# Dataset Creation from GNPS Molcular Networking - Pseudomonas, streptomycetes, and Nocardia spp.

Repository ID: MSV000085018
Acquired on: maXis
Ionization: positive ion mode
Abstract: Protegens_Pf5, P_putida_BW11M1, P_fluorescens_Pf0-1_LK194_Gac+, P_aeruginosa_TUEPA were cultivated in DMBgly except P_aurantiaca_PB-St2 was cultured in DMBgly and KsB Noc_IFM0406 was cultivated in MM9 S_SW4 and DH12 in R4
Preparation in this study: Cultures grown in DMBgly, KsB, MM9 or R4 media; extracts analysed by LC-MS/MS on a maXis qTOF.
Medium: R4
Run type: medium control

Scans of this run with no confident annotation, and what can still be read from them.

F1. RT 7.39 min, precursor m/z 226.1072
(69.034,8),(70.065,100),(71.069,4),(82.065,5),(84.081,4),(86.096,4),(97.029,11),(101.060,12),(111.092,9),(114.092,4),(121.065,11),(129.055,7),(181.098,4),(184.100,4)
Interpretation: Likely formula C11H15NO4 ([M+H]+, ion C11H16NO4+). Confidence 0.78.
Peaks:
- m/z 69.034 C4H5O+
- m/z 70.065 C4H8N+
- m/z 82.065 C5H8N+
- m/z 86.096 C5H12N+
- m/z 97.029 C5H5O2+
- m/z 101.060 C5H9O2+
- m/z 114.092 C6H12NO+
- m/z 121.065 C8H9O+
- m/z 129.055 C6H9O3+ (loss of C5H7NO)

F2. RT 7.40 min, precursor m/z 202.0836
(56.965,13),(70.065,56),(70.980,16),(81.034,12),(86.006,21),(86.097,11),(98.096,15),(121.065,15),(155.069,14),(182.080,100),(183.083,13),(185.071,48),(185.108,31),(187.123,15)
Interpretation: Small ions: 98.096 C6H12N+, 81.034 C5H5O+, 70.065 C4H8N+. Often a marker: 70.065 (proline immonium); isomers are possible.

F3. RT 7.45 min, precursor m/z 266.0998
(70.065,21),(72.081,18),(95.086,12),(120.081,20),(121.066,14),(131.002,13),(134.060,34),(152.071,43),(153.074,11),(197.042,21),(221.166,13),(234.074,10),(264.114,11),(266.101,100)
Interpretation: Likely formula C11H17NO5 ([M+Na]+, ion C11H17NNaO5+). Class: Carboxylic acids and derivatives. Another ion of the same compound would help confirm this. Confidence 0.89.
Peaks:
- m/z 70.065 C4H8N+
- m/z 72.081 C4H10N+
- m/z 95.086 C7H11+
- m/z 120.081 C8H10N+
- m/z 121.066 C8H9O+
- m/z 134.060 C8H8NO+
- m/z 152.071 C8H10NO2+
- m/z 197.042 C7H10NaO5+ (loss of C4H7N)
- m/z 234.074 C10H13NNaO4+ (loss of CH4O)
- m/z 266.101 precursor

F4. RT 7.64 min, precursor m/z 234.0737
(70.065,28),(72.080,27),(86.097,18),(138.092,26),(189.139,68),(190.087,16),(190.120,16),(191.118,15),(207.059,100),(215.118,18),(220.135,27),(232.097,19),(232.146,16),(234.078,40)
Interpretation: The ion is C10H13NNaO4+. Another ion of the same compound would help confirm this. Much of the strong signal is not assigned to this ion.

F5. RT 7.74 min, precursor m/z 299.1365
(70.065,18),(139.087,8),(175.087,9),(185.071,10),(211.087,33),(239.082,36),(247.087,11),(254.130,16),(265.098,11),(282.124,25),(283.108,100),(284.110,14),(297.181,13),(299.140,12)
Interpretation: Small ions: 139.087 C7H11N2O+, 70.065 C4H8N+. Often a marker: 70.065 (proline immonium); isomers are possible.

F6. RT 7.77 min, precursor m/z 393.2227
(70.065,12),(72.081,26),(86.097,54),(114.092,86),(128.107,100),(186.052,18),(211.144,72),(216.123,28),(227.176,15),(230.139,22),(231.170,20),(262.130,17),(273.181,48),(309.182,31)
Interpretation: Likely formula C17H32N2O8 ([M+H]+, ion C17H33N2O8+). Confidence 0.81.
Peaks:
- m/z 70.065 C4H8N+
- m/z 72.081 C4H10N+
- m/z 86.097 C5H12N+
- m/z 114.092 C6H12NO+
- m/z 128.107 C7H14NO+
- m/z 186.052 C8H10O5+•
- m/z 211.144 C11H19N2O2+
- m/z 216.123 C10H18NO4+
- m/z 227.176 C12H23N2O2+
- m/z 230.139 C11H20NO4+
- m/z 231.170 C11H23N2O3+
- m/z 262.130 C11H20NO6+
- m/z 273.181 C13H25N2O4+
- m/z 309.182 C16H25N2O4+ (loss of CH8O4)

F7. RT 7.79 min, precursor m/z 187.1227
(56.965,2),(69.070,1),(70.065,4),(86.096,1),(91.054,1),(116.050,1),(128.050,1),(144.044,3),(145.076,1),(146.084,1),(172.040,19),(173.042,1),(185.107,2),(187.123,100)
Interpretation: Likely formula C12H14N2 ([M+H]+, ion C12H15N2+).

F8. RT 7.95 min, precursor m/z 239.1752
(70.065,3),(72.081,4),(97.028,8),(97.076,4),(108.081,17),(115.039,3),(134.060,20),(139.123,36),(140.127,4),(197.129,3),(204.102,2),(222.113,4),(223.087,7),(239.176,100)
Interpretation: Ion formula probably C13H23N2O2+. Confidence 0.63.
Peaks:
- m/z 70.065 C4H8N+
- m/z 72.081 C4H10N+
- m/z 97.028 C5H5O2+
- m/z 97.076 C5H9N2+
- m/z 108.081 C7H10N+
- m/z 139.123 C8H15N2+
- m/z 197.129 C10H17N2O2+ (loss of C3H6)
- m/z 239.176 precursor

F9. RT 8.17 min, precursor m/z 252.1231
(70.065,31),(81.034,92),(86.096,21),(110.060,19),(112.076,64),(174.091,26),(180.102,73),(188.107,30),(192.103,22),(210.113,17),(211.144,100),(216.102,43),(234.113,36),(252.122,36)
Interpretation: Likely formula C13H17NO4 ([M+H]+, ion C13H18NO4+). Confidence 0.82.
Peaks:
- m/z 70.065 C4H8N+
- m/z 81.034 C5H5O+
- m/z 86.096 C5H12N+
- m/z 110.060 C6H8NO+
- m/z 112.076 C6H10NO+
- m/z 174.091 C11H12NO+ (loss of C2H6O3)
- m/z 180.102 C10H14NO2+ (loss of C3H4O2)
- m/z 188.107 C12H14NO+ (loss of CH2O2 + H2O)
- m/z 192.103 C11H14NO2+ (loss of C2H4O2)
- m/z 210.113 C11H16NO3+ (loss of C2H2O)
- m/z 216.102 C13H14NO2+ (loss of 2 H2O)
- m/z 234.113 C13H16NO3+ (loss of H2O)
- m/z 252.122 precursor

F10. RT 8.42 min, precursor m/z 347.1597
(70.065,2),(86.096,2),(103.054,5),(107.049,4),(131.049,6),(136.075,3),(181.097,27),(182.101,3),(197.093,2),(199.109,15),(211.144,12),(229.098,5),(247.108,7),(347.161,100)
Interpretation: Tentative formulas, best first: C18H23N2O5+ (score 0.78, explains 79%). Top candidate: [M+H]+ of C18H22N2O5. If C18H23N2O5+: assigned ions: 247.108 C13H15N2O3+, 229.098 C13H13N2O2+, 211.144 C11H19N2O2+, 199.109 C9H15N2O3+, 197.093 C9H13N2O3+, 181.097 C9H13N2O2+, 131.049 C9H7O+, 107.049 C7H7O+, 103.054 C8H7+, 86.096 C5H12N+, 70.065 C4H8N+.

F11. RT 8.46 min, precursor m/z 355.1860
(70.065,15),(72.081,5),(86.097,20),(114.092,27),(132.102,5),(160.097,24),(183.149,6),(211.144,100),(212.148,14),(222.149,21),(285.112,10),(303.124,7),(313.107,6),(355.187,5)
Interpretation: Tentatively CC(C)CC1C(=O)N2CCCC2C2(O)OC(C(=O)O)(C(C)C)C(=O)N12 or a related isomer (C17H26N2O6, [M+H]+). Confidence 0.65.
Peaks:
- m/z 70.065 C4H8N+
- m/z 72.081 C4H10N+
- m/z 86.097 C5H12N+
- m/z 114.092 C6H12NO+
- m/z 132.102 C6H14NO2+
- m/z 160.097 C7H14NO3+
- m/z 183.149 C10H19N2O+
- m/z 211.144 C11H19N2O2+
- m/z 222.149 C13H20NO2+
- m/z 355.187 precursor
Ranked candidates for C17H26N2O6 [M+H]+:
- CC(C)CC1C(=O)N2CCCC2C2(O)OC(C(=O)O)(C(C)C)C(=O)N12, p=65%
- something else, p=35%

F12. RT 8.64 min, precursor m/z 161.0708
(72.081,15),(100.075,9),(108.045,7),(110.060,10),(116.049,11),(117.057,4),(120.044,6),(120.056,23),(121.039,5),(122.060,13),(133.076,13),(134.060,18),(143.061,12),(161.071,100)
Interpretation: Likely formula C9H8N2O ([M+H]+, ion C9H9N2O+). Confidence 0.93.
Peaks:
- m/z 108.045 C6H6NO+ (loss of C3H3N)
- m/z 116.049 C8H6N+ (loss of CH3NO)
- m/z 117.057 C8H7N+•
- m/z 120.044 C7H6NO+ (loss of C2H3N)
- m/z 121.039 C6H5N2O+ (loss of C3H4)
- m/z 122.060 C7H8NO+ (loss of C2HN)
- m/z 133.076 C8H9N2+ (loss of CO)
- m/z 134.060 C8H8NO+ (loss of HCN)
- m/z 143.061 C9H7N2+ (loss of H2O)
- m/z 161.071 precursor

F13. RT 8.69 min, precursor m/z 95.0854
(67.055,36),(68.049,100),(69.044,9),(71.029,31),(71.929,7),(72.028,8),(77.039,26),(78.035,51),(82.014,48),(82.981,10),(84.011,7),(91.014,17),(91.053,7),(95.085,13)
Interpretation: Ion formula probably C7H11+. This spectrum alone may not be enough to confirm it. Much of the strong signal is not assigned to this ion.

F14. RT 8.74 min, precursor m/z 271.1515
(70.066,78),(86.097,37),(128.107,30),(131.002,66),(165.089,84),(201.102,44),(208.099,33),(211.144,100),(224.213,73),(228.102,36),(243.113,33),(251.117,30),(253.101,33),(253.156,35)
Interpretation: Small ions: 86.097 C5H12N+, 70.066 C4H8N+. Often a marker: 70.066 (proline immonium); isomers are possible.

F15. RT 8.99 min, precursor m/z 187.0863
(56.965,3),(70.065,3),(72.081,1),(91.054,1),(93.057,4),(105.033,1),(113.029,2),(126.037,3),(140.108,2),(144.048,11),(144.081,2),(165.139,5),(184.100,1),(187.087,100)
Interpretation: Ion formula probably C11H11N2O+. A better scan would help confirm this.

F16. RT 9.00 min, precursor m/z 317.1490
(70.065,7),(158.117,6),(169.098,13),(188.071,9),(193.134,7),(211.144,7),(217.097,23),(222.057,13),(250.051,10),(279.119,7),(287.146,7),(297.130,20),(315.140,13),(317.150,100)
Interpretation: Small ions: 70.065 C4H8N+. Often a marker: 70.065 (proline immonium); isomers are possible.

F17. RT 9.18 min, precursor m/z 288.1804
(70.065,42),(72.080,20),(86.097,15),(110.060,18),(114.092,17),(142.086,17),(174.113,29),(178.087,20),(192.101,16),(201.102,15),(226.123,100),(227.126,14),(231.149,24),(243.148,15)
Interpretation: Small ions: 86.097 C5H12N+, 72.080 C4H10N+, 70.065 C4H8N+. Often a marker: 86.097 (leucine or isoleucine immonium), 70.065 (proline immonium); isomers are possible.

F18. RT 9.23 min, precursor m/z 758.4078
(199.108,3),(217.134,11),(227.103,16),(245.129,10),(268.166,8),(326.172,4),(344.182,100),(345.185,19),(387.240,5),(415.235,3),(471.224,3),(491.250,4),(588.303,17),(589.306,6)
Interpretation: Likely formula C37H55N7O10 ([M+H]+, ion C37H56N7O10+). Confidence 0.88.
Peaks:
- m/z 217.134 C13H17N2O+
- m/z 227.103 C10H15N2O4+
- m/z 245.129 C14H17N2O2+
- m/z 268.166 C13H22N3O3+
- m/z 491.250 C24H35N4O7+
Ranked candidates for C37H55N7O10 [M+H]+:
- CC(NC(=O)C(N)C(C)C)C(=O)N1CCCC1C(=O)NC(Cc1ccccc1)C(=O)N1CCCC1C(=O)NC(CCC(=O)O)C(=O)NC(C(=O)O)C(C)C (in silico), p=22%
- something else, p=78%

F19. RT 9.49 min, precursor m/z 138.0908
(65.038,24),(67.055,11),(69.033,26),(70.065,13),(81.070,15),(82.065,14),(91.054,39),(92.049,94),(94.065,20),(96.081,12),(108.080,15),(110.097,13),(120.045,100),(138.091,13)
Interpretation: The ion is C8H12NO+. Confidence 0.99.
Peaks:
- m/z 65.038 C5H5+ (loss of C3H7NO)
- m/z 67.055 C5H7+ (loss of C3H5NO)
- m/z 69.033 C4H5O+ (loss of C4H7N)
- m/z 70.065 C4H8N+ (loss of C4H4O)
- m/z 81.070 C6H9+ (loss of C2H3NO)
- m/z 82.065 C5H8N+ (loss of C3H4O)
- m/z 91.054 C7H7+ (loss of CH5NO)
- m/z 92.049 C6H6N+ (loss of C2H6O)
- m/z 94.065 C6H8N+ (loss of C2H4O)
- m/z 96.081 C6H10N+ (loss of C2H2O)
- m/z 108.080 C7H10N+ (loss of CH2O)
- m/z 110.097 C7H12N+ (loss of CO)
- m/z 138.091 precursor

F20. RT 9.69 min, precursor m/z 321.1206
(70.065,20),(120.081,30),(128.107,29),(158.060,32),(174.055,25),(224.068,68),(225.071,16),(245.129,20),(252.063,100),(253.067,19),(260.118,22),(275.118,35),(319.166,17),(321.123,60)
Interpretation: Small ions: 120.081 C8H10N+, 70.065 C4H8N+. Often a marker: 120.081 (phenylalanine immonium), 70.065 (proline immonium); isomers are possible.

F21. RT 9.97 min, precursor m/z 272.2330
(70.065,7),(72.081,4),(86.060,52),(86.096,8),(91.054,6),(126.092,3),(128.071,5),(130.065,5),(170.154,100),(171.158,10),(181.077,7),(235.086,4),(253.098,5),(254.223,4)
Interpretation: Ion formula probably C14H30N3O2+. Confidence 0.76.
Peaks:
- m/z 70.065 C4H8N+
- m/z 72.081 C4H10N+
- m/z 86.060 C4H8NO+
- m/z 86.096 C5H12N+
- m/z 91.054 C7H7+
- m/z 128.071 C6H10NO2+
- m/z 130.065 C9H8N+
- m/z 170.154 C10H20NO+
- m/z 254.223 C14H28N3O+ (loss of H2O)

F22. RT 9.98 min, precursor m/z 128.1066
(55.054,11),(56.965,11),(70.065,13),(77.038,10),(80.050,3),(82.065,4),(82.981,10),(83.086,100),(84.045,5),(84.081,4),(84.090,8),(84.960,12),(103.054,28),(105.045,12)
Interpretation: [M+H]+ of C7H13NO; best candidate, uncertain: N-Cyclohexylformamide, O=CNC1CCCCC1. Confidence 0.58.
Peaks:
- m/z 55.054 C4H7+ (loss of C3H7NO)
- m/z 70.065 C4H8N+ (loss of C3H6O)
- m/z 83.086 C6H11+ (loss of CH3NO)
- m/z 84.045 C4H6NO+ (loss of C3H8)
- m/z 84.081 C5H10N+ (loss of C2H4O)
Ranked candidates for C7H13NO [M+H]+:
- N-Cyclohexylformamide, O=CNC1CCCCC1, p=58%
- Cyclohexanecarboxamide, NC(=O)C1CCCCC1, p=15%
- something else, p=27%

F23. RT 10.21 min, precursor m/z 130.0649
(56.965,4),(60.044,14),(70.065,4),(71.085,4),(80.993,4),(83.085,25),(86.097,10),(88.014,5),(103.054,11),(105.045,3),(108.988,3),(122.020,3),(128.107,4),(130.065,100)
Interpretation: Ion formula probably C9H8N+.

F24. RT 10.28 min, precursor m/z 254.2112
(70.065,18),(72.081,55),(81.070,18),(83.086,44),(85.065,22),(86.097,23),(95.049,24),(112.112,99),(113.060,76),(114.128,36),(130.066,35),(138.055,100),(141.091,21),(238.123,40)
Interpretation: The ion is C15H28NO2+. Confidence 1.00.
Peaks:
- m/z 70.065 C4H8N+
- m/z 72.081 C4H10N+
- m/z 81.070 C6H9+
- m/z 83.086 C6H11+
- m/z 85.065 C5H9O+
- m/z 86.097 C5H12N+
- m/z 95.049 C6H7O+
- m/z 112.112 C7H14N+
- m/z 113.060 C6H9O2+
- m/z 114.128 C7H16N+
- m/z 141.091 C8H13O2+

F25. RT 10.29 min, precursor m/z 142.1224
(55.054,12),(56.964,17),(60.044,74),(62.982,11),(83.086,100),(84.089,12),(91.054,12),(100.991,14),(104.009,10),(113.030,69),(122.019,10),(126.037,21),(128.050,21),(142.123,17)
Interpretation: The ion is C8H16NO+.

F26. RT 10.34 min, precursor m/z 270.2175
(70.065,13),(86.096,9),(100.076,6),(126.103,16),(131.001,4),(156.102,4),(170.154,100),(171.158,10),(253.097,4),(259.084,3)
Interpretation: Tentative formulas, best first: C14H28N3O2+ (score 0.64, explains 73%). Top candidate: [M+H]+ of C14H27N3O2. If C14H28N3O2+: main product ions: 170.154 C10H20NO+, 126.103 C6H12N3+, 100.076 C5H10NO+, 86.096 C5H12N+, 70.065 C4H8N+.

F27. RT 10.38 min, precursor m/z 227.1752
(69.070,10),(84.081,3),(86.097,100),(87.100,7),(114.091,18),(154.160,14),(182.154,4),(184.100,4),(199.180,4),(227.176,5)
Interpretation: Tentatively Cyclo(L-leucyl-leucyl), CC(C)CC1NC(=O)C(CC(C)C)NC1=O or a related isomer (C12H22N2O2, [M+H]+). Confidence 0.52.
Peaks:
- m/z 69.070 C5H9+
- m/z 86.097 C5H12N+
- m/z 114.091 C6H12NO+
- m/z 154.160 C10H20N+ (loss of C2H3NO2)
- m/z 182.154 C11H20NO+ (loss of CH3NO)
- m/z 227.176 precursor
Ranked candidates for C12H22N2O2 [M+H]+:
- Cyclo(L-leucyl-leucyl), CC(C)CC1NC(=O)C(CC(C)C)NC1=O, p=31%
- Cyclo-(Leu-Ile), CCC(C)C1N=C(O)C(CC(C)C)N=C1O, p=4%
- something else, p=65%

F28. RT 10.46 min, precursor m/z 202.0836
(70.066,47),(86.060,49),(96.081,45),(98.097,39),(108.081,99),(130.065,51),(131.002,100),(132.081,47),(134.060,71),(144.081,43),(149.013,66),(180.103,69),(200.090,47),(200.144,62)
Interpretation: The ion is C10H13NNaO2+. Another ion of the same compound would help confirm this.

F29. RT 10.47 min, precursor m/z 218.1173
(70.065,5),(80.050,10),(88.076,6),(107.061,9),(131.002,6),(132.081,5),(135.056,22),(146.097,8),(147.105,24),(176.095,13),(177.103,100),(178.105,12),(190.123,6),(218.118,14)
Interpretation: Small ions: 146.097 C10H12N+, 88.076 C4H10NO+, 80.050 C5H6N+.
